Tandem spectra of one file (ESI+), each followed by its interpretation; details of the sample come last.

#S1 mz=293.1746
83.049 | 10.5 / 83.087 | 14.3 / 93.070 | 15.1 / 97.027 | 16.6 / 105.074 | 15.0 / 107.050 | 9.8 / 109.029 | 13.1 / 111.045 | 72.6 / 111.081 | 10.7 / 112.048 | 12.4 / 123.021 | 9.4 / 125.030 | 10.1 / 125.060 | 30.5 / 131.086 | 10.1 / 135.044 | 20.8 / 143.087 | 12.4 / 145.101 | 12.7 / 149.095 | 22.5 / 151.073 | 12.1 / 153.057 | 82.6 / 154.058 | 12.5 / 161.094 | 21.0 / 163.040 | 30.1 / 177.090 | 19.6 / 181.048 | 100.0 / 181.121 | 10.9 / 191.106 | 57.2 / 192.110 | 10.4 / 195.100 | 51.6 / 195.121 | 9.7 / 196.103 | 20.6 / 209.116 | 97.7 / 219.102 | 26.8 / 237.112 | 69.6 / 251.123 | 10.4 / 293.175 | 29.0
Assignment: Ion C17H25O4+, likely [M+H]+ of C17H24O4; structure open. (p = 0.77). RT = 7.0 min.
Peak assignments: 83.049 C5H7O+; 93.070 C7H9+; 107.050 C7H7O+; 109.029 C6H5O2+; 111.045 C6H7O2+; 111.081 C7H11O+; 125.060 C7H9O2+; 131.086 C10H11+; 135.044 C8H7O2+; 145.101 C11H13+; 149.095 C10H13O+; 163.040 C9H7O3+; 177.090 C11H13O2+; 181.121 C11H17O2+; 191.106 C12H15O2+; 195.100 C11H15O3+ (C6H10O lost); 209.116 C12H17O3+ (C5H8O lost); 219.102 C13H15O3+ (C4H10O lost); 237.112 C13H17O4+ (C4H8 lost); 293.175 C17H25O4+ (precursor)

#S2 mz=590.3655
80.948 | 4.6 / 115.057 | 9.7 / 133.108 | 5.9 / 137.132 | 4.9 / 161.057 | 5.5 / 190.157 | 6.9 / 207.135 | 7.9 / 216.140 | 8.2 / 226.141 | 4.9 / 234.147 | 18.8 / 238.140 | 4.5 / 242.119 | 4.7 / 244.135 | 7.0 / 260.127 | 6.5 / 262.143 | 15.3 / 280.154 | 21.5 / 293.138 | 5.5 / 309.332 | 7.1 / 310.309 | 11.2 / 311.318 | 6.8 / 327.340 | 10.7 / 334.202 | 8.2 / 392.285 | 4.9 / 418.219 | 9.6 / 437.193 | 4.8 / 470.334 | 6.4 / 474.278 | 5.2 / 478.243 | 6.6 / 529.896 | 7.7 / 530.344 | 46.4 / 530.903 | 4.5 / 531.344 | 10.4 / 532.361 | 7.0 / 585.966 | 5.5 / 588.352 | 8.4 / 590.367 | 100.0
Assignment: Neutral losses: C2H4O2 to 530.344. By mass alone: 137.132 C10H17+. No formula scored well. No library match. RT = 8.8 min

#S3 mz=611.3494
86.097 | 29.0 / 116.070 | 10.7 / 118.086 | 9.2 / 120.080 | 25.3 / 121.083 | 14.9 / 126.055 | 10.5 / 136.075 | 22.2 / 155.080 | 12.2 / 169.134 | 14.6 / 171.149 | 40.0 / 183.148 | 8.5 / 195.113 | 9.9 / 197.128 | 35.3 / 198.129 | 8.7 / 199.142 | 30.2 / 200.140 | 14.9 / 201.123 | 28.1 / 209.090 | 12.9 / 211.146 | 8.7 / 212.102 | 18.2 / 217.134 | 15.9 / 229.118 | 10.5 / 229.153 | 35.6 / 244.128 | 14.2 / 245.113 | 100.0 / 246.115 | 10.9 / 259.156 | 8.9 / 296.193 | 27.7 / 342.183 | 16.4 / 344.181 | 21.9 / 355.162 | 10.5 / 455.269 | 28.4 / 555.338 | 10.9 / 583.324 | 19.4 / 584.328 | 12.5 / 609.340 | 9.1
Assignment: By mass alone: 169.134 C9H17N2O+, 126.055 C6H8NO2+, 120.080 C8H10N+, 118.086 C5H12NO2+, 116.070 C5H10NO2+, 86.097 C5H12N+. Possible markers: 120.080 (phenylalanine immonium), 86.097 (leucine or isoleucine immonium). No formula scored well. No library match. RT = 3.9 min

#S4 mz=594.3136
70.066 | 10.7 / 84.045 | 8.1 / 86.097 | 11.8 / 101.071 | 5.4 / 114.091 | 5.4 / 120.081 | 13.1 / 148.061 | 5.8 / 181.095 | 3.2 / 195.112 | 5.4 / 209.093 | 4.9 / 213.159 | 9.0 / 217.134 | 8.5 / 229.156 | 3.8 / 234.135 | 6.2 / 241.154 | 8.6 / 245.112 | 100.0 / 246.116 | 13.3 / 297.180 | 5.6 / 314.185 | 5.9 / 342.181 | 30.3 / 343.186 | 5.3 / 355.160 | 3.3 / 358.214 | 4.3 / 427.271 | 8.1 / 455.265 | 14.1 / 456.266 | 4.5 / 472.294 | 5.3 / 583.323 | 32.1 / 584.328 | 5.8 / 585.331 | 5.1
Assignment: By mass alone: 120.081 C8H10N+, 101.071 C4H9N2O+, 86.097 C5H12N+, 84.045 C4H6NO+, 70.066 C4H8N+. No formula scored well. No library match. RT = 4.1 min

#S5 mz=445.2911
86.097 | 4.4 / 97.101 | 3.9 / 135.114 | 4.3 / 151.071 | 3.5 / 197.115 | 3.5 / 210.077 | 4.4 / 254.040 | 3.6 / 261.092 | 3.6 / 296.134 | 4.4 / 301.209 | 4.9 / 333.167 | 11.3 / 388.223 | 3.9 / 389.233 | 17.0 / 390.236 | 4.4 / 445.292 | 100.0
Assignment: By mass alone: 97.101 C7H13+, 86.097 C5H12N+. Possible markers: 86.097 (leucine or isoleucine immonium). No formula scored well. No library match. RT = 9.0 min

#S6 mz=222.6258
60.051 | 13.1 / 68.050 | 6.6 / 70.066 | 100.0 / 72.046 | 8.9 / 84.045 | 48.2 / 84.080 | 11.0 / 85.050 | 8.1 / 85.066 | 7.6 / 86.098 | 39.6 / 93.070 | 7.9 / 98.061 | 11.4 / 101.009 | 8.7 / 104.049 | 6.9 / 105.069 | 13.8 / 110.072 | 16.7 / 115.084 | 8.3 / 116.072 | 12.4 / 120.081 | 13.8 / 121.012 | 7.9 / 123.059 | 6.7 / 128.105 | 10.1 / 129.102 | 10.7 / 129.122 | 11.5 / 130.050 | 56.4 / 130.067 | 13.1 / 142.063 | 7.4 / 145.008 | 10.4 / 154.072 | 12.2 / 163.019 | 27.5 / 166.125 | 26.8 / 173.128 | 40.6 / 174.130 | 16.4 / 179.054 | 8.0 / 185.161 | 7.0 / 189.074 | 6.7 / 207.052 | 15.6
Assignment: No formula scored well. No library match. RT = 1.9 min

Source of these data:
MS platform: impact
Setting: static 24-well plate, 37 C
Medium: LB
Time: 72 h
Run type: medium control
Title: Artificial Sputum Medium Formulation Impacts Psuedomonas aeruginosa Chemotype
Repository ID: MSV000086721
